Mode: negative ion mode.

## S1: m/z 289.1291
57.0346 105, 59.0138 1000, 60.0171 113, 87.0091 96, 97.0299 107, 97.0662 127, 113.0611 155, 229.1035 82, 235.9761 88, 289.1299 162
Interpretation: Ion formula probably C13H21O7-. The spectrum may be mixed. Retention time: 11.3 min. Energy setting: 30.
Assigned peaks: 57.0346 C3H5O-; 59.0138 C2H3O2-; 87.0091 C3H3O3-; 97.0299 C5H5O2- (loss of C8H16O5); 97.0662 C6H9O- (loss of C7H12O6); 113.0611 C6H9O2- (loss of C7H12O5); 289.1299 C13H21O7- (precursor)

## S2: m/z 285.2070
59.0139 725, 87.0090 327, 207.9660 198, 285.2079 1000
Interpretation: Likely formula C16H30O4 ([M-H]-, ion C16H29O4-). The spectrum may be mixed. Retention time: 11.4 min. Energy setting: 30.
Assigned peaks: 59.0139 C2H3O2-; 87.0090 C3H3O3- (loss of C13H26O); 285.2079 C16H29O4- (precursor)

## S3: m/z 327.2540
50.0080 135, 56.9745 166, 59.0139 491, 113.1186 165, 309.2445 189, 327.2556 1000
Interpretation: Ion formula C19H35O4-; adduct and structure open. The spectrum may be mixed. Retention time: 11.4 min. Energy setting: 30.

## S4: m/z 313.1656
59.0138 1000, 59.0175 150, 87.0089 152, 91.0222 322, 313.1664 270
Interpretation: Ion formula probably C16H25O6-. A better scan would help confirm this. The spectrum may be mixed. Retention time: 11.4 min. Energy setting: 30.
Assigned peaks: 59.0138 C2H3O2-; 87.0089 C3H3O3-; 313.1664 C16H25O6- (precursor)

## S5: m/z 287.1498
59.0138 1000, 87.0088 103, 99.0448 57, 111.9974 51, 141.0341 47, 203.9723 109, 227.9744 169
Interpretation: Ion formula probably C14H23O6-. The spectrum may be mixed. Retention time: 11.4 min. Energy setting: 30.
Assigned peaks: 59.0138 C2H3O2-; 87.0088 C3H3O3-; 99.0448 C5H7O2- (loss of C9H16O4)

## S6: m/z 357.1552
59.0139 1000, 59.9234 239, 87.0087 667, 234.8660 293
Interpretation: Ion formula probably C17H25O8-. The spectrum may be mixed. Retention time: 11.4 min. Energy setting: 30.
Assigned peaks: 59.0139 C2H3O2-; 87.0087 C3H3O3-

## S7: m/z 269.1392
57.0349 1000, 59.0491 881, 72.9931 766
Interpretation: Ion formula probably C14H21O5-. The spectrum may be mixed. Retention time: 11.4 min. Energy setting: 30.
Assigned peaks: 57.0349 C3H5O-; 72.9931 C2HO3- (loss of C12H20O2)

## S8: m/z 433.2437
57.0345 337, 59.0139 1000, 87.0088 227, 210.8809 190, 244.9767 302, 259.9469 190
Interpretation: Ion formula probably C21H37O9-. The spectrum may be mixed. Retention time: 11.4 min. Energy setting: 30.
Assigned peaks: 57.0345 C3H5O-; 59.0139 C2H3O2-; 87.0088 C3H3O3-

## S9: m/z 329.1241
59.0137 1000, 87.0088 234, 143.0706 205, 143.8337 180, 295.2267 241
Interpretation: Ion formula probably C15H21O8-. The spectrum may be mixed. Retention time: 11.4 min. Energy setting: 30.
Assigned peaks: 59.0137 C2H3O2-; 87.0088 C3H3O3-; 143.0706 C7H11O3- (loss of C8H10O5)

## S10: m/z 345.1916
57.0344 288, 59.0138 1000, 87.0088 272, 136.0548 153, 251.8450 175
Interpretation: Ion formula probably C17H29O7-. A better scan would help confirm this. The spectrum may be mixed. Retention time: 11.4 min. Energy setting: 30.
Assigned peaks: 57.0344 C3H5O-; 59.0138 C2H3O2-; 87.0088 C3H3O3-

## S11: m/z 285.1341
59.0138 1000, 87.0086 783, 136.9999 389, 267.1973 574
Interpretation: Ion formula probably C14H21O6-. The spectrum may be mixed. Retention time: 11.4 min. Energy setting: 30.
Assigned peaks: 59.0138 C2H3O2-; 87.0086 C3H3O3- (loss of C11H18O3)

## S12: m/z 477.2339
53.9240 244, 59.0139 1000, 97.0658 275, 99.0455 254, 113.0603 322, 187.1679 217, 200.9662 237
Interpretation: Ion formula probably C22H37O11-. The spectrum may be mixed. Retention time: 11.4 min. Energy setting: 30.
Assigned peaks: 59.0139 C2H3O2-; 97.0658 C6H9O-; 99.0455 C5H7O2-; 113.0603 C6H9O2-

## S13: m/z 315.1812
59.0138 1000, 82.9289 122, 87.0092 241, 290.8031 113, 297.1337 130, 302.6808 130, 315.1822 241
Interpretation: Ion formula C16H27O6-; adduct and structure open. A better scan would help confirm this. The spectrum may be mixed. Retention time: 11.4 min. Energy setting: 30.
Assigned peaks: 59.0138 C2H3O2-; 87.0092 C3H3O3-; 315.1822 C16H27O6- (precursor)

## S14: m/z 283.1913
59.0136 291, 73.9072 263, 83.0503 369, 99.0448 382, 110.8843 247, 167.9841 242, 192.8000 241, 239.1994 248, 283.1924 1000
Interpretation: Ion formula probably C16H27O4-. The spectrum may be mixed. Retention time: 11.4 min. Energy setting: 30.

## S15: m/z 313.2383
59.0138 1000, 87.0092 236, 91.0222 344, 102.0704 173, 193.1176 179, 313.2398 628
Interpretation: Ion formula probably C18H33O4-. The spectrum may be mixed. Retention time: 11.4 min. Energy setting: 30.
Assigned peaks: 59.0138 C2H3O2-; 87.0092 C3H3O3-; 313.2398 C18H33O4- (precursor)

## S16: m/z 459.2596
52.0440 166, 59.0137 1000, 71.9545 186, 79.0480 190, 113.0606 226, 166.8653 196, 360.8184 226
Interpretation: Ion formula probably C23H39O9-. A better scan would help confirm this. The spectrum may be mixed. Retention time: 11.4 min. Energy setting: 30.
Assigned peaks: 59.0137 C2H3O2-; 113.0606 C6H9O2-

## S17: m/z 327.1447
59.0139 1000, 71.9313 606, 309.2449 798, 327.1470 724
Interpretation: Ion formula probably C16H23O7-. A better scan would help confirm this. The spectrum may be mixed. Retention time: 11.4 min. Energy setting: 30.

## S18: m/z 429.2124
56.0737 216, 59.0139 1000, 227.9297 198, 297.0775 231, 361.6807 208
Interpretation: Ion formula C21H33O9-; adduct and structure open. A better scan would help confirm this. The spectrum may be mixed. Retention time: 11.4 min. Energy setting: 30.
Assigned peaks: 59.0139 C2H3O2-

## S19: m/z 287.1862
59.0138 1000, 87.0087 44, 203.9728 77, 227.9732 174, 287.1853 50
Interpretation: Ion formula probably C15H27O5-. Another ion of the same compound would help confirm this. The spectrum may be mixed. Retention time: 11.4 min. Energy setting: 30.
Assigned peaks: 59.0138 C2H3O2-; 87.0087 C3H3O3-; 287.1853 C15H27O5- (precursor)

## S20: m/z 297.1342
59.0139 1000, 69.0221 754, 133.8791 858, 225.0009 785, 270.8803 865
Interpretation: Ion formula probably C15H21O6-. A better scan would help confirm this. The spectrum may be mixed. Retention time: 11.4 min. Energy setting: 30.

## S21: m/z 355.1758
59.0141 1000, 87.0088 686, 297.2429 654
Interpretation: Ion formula probably C18H27O7-. The spectrum may be mixed. Retention time: 11.4 min. Energy setting: 30.
Assigned peaks: 59.0141 C2H3O2-; 87.0088 C3H3O3-

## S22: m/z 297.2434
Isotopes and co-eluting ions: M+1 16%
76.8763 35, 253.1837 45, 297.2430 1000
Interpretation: Ion formula probably C18H33O3-. A better scan would help confirm this. Retention time: 11.4 min. Energy setting: 30.

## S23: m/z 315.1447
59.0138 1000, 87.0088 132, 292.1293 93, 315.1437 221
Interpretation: Ion formula probably C15H23O7-. The spectrum may be mixed. Retention time: 11.4 min. Energy setting: 30.
Assigned peaks: 59.0138 C2H3O2-; 87.0088 C3H3O3-; 315.1437 C15H23O7- (precursor)

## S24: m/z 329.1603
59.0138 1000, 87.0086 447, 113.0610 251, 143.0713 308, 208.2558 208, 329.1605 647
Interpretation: Ion formula probably C16H25O7-. The spectrum may be mixed. Retention time: 11.4 min. Energy setting: 30.
Assigned peaks: 59.0138 C2H3O2-; 87.0086 C3H3O3-; 113.0610 C6H9O2-; 143.0713 C7H11O3- (loss of C9H14O4); 329.1605 C16H25O7- (precursor)

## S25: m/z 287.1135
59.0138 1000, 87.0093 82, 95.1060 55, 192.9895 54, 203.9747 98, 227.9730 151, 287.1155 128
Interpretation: Ion formula probably C13H19O7-. The spectrum may be mixed. Retention time: 11.4 min. Energy setting: 30.
Assigned peaks: 59.0138 C2H3O2-; 87.0093 C3H3O3-; 287.1155 C13H19O7- (precursor)

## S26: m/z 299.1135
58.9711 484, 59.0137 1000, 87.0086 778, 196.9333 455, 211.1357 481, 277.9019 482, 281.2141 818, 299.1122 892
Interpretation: Ion formula probably C14H19O7-. A better scan would help confirm this. The spectrum may be mixed. Retention time: 11.4 min. Energy setting: 30.

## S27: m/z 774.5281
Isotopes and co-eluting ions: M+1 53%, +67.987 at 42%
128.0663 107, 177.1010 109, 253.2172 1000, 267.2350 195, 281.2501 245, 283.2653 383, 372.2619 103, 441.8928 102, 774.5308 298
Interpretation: Likely formula C41H78NO10P ([M-H]-, ion C41H77NO10P-). Retention time: 11.4 min. Energy setting: 30.

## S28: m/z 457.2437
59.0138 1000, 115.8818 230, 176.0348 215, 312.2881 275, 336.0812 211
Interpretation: Ion formula probably C23H37O9-. The spectrum may be mixed. Retention time: 11.4 min. Energy setting: 30.
Assigned peaks: 59.0138 C2H3O2-

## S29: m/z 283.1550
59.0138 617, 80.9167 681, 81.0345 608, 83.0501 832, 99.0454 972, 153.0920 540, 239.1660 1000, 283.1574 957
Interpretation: Ion formula probably C15H23O5-. The spectrum may be mixed. Retention time: 11.4 min. Energy setting: 30.
Assigned peaks: 59.0138 C2H3O2-; 81.0345 C5H5O-; 83.0501 C5H7O-; 99.0454 C5H7O2- (loss of C10H16O3); 153.0920 C9H13O2- (loss of C6H10O3); 239.1660 C14H23O3- (loss of CO2); 283.1574 C15H23O5- (precursor)

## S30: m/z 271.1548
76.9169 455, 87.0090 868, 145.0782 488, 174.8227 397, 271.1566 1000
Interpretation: Ion formula probably C14H23O5-. The spectrum may be mixed. Retention time: 11.4 min. Energy setting: 30.

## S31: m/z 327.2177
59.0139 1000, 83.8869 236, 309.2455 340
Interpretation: Ion formula probably C18H31O5-. The spectrum may be mixed. Retention time: 11.4 min. Energy setting: 30.
Assigned peaks: 59.0139 C2H3O2-

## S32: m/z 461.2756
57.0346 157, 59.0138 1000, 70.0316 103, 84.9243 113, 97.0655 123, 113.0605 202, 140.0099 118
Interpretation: Ion formula probably C23H41O9-. Another ion of the same compound would help confirm this. The spectrum may be mixed. Retention time: 11.4 min. Energy setting: 30.
Assigned peaks: 57.0346 C3H5O-; 59.0138 C2H3O2-; 97.0655 C6H9O-; 113.0605 C6H9O2-

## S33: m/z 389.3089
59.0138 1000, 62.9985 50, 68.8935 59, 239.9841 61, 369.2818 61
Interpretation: Tentative formulas, best first: C22H45O3S- 0.22. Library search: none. The spectrum may be mixed. Retention time: 11.4 min. Energy setting: 30.

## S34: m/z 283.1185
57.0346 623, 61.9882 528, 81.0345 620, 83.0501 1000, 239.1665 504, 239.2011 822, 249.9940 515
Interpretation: Ion formula probably C14H19O6-. A better scan would help confirm this. The spectrum may be mixed. Retention time: 11.4 min. Energy setting: 30.

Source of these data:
Organism or sample type: Caenorhabditis elegans
Mass spectrometer: Thermo Orbitrap ID-X Tribrid
Run details: method: negative mode lipidomics, C18; material: whole worms (day 1 adults); genotype: osm-8(dr170) ptr-23(dr180) double mutant; time: day 1 adult; medium: NGM plates with OP50, 51 mM NaCl; chromatography: Reversed phase; Thermo Accucore Vanquish C18+ UHPLC (100 x 2.1mm, 1.5um)
Title: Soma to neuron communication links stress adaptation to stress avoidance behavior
